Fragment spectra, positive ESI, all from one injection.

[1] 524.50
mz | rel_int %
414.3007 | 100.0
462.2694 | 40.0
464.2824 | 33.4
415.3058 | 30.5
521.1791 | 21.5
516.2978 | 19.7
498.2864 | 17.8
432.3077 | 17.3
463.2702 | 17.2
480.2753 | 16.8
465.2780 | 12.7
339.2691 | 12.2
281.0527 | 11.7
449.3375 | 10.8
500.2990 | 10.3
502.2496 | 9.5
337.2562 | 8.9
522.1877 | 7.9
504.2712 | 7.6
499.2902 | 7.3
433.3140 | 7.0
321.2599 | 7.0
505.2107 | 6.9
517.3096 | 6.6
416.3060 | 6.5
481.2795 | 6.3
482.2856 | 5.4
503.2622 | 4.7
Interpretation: Reads as siloxane background ion. This scan alone may not settle the call. It comes off at 11.6 min.

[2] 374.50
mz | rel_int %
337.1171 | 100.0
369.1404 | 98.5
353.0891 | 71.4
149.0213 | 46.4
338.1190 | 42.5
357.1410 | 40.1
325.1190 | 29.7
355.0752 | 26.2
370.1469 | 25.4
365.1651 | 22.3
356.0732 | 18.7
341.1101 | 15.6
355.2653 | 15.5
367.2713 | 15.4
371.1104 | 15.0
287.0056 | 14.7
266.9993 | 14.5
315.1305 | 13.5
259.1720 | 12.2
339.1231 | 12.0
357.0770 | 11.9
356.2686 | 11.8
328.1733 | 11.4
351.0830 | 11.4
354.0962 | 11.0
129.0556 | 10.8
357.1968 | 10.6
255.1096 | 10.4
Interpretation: Reads as siloxane background ion. This scan alone may not settle the call. It comes off at 11.6 min.

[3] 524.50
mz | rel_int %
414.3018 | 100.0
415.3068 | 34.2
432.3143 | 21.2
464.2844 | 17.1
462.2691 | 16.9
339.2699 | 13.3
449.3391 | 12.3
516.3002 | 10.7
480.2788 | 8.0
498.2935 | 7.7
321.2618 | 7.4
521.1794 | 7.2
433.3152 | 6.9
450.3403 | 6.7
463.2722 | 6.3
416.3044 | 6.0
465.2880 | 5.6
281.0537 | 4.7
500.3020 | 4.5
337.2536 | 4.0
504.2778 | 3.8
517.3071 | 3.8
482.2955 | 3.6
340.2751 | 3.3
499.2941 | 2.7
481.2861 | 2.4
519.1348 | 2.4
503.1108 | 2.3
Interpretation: Reads as siloxane background ion. This scan alone may not settle the call. It comes off at 11.6 min.

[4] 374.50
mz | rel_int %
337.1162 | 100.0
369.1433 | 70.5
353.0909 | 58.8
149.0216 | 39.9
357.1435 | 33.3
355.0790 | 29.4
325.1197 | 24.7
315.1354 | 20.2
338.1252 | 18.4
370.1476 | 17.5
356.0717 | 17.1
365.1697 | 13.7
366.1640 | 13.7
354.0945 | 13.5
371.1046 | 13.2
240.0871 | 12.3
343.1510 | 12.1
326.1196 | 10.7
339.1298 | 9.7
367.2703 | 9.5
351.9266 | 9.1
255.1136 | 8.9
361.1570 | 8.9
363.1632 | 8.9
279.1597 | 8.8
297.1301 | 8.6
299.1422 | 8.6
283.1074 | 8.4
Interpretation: Reads as siloxane background ion. This scan alone may not settle the call. It comes off at 11.6 min.

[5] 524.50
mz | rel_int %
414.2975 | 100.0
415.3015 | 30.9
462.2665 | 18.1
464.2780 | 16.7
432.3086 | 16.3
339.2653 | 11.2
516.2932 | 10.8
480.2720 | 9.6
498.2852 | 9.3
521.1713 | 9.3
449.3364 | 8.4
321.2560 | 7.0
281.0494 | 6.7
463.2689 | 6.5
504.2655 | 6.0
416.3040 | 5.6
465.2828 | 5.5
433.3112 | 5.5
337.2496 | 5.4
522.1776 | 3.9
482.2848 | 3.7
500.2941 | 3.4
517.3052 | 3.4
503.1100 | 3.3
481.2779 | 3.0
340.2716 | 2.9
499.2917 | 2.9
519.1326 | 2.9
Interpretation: Reads as siloxane background ion. This scan alone may not settle the call. It comes off at 11.6 min.

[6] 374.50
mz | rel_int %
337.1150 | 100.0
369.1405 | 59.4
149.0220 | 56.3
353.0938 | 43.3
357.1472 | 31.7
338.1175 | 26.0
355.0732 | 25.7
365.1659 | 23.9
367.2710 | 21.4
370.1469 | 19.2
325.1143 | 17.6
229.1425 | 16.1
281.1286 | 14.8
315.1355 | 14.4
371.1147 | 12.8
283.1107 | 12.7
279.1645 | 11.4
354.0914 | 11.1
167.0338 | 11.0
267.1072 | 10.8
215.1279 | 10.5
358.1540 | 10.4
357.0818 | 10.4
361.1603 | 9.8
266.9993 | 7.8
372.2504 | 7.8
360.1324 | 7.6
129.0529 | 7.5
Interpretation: Reads as siloxane background ion. This scan alone may not settle the call. It comes off at 11.6 min.

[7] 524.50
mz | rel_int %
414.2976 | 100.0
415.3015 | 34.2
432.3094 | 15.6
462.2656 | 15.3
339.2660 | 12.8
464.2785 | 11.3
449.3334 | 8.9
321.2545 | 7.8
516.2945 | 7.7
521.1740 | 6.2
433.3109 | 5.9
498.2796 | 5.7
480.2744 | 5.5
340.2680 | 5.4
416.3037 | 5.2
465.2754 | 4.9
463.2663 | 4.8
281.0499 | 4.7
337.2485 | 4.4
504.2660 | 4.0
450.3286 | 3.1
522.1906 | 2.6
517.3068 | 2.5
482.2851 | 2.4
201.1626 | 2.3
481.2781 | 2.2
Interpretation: Reads as siloxane background ion. This scan alone may not settle the call. It comes off at 11.6 min.

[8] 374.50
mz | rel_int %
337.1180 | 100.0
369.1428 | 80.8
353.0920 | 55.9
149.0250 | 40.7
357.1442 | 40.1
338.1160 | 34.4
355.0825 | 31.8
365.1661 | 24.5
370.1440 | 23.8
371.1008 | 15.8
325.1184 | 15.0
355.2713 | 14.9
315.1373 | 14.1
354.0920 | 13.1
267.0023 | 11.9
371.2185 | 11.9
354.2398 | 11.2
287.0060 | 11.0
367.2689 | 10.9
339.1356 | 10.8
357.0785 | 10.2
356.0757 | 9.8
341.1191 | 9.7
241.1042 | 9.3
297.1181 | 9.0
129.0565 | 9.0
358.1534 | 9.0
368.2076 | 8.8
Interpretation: Reads as siloxane background ion. This scan alone may not settle the call. It comes off at 11.6 min.

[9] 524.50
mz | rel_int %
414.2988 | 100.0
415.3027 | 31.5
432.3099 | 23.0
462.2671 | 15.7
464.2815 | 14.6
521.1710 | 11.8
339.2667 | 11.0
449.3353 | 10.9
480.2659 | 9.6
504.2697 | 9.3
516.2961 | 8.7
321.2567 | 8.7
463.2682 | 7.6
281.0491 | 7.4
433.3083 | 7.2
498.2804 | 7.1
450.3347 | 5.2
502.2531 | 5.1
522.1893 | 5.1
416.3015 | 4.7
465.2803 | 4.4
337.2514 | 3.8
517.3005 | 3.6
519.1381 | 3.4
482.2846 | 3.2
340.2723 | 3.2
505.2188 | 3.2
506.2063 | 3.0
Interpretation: Reads as siloxane background ion. This scan alone may not settle the call. It comes off at 11.6 min.

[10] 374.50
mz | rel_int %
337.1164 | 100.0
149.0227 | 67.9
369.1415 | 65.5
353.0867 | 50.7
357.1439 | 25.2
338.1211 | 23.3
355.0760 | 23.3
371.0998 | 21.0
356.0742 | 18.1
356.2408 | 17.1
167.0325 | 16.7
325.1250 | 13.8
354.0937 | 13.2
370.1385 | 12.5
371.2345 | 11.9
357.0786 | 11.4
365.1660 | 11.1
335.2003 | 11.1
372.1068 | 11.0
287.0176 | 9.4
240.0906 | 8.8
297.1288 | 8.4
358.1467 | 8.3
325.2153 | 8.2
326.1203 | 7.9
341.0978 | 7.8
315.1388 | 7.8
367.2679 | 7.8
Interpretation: Reads as siloxane background ion. This scan alone may not settle the call. It comes off at 11.7 min.

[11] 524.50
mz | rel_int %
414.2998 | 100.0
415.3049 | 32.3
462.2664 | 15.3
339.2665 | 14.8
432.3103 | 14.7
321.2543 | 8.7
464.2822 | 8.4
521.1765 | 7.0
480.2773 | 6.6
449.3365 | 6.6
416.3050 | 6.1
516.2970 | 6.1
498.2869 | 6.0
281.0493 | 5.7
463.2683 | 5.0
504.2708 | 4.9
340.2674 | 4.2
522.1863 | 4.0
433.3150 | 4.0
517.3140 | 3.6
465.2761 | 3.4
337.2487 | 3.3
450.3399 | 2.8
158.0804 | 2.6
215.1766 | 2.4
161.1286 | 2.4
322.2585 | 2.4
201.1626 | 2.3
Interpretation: Reads as siloxane background ion. This scan alone may not settle the call. It comes off at 11.7 min.

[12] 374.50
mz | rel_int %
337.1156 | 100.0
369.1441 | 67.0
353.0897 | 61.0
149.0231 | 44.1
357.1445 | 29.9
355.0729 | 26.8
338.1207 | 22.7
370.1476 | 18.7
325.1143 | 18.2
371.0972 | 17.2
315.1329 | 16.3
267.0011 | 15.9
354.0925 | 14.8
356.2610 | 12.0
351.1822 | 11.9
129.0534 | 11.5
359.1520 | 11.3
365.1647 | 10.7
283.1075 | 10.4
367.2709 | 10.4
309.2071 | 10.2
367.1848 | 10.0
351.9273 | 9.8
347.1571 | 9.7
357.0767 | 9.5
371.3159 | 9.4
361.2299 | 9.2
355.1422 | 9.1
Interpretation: Reads as siloxane background ion. This scan alone may not settle the call. It comes off at 11.7 min.

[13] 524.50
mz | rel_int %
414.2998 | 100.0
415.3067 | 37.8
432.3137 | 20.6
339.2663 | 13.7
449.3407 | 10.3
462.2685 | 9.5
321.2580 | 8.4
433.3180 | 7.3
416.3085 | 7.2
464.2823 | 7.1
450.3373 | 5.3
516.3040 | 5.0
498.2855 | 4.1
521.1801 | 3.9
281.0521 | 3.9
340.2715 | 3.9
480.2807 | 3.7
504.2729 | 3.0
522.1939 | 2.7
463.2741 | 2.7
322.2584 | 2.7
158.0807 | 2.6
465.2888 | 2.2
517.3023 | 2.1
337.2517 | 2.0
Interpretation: Reads as siloxane background ion. This scan alone may not settle the call. It comes off at 11.7 min.

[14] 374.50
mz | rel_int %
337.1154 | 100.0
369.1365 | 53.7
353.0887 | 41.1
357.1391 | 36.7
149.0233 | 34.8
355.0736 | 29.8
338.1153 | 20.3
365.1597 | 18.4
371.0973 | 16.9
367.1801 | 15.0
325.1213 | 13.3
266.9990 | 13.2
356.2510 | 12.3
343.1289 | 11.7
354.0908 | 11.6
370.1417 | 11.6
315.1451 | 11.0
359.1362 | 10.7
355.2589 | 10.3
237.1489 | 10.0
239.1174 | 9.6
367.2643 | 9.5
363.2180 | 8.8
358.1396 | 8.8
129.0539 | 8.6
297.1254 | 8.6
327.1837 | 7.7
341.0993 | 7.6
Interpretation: Reads as siloxane background ion. This scan alone may not settle the call. It comes off at 11.7 min.

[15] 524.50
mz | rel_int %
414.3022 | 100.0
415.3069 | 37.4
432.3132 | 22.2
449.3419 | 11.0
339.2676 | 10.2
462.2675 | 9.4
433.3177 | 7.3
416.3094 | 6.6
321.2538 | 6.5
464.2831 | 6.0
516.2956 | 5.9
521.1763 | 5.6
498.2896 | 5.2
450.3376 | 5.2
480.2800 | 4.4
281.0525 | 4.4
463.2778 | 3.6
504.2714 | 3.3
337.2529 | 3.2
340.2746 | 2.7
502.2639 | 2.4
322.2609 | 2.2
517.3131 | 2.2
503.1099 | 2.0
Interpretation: Reads as siloxane background ion. This scan alone may not settle the call. It comes off at 11.7 min.

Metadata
Sample origin: Homo sapiens
Mass spectrometer: TripleTOF 5600+
Clinical group: NASH with hepatocellular carcinoma
Method: SWATH positive mode
Material: serum
Study: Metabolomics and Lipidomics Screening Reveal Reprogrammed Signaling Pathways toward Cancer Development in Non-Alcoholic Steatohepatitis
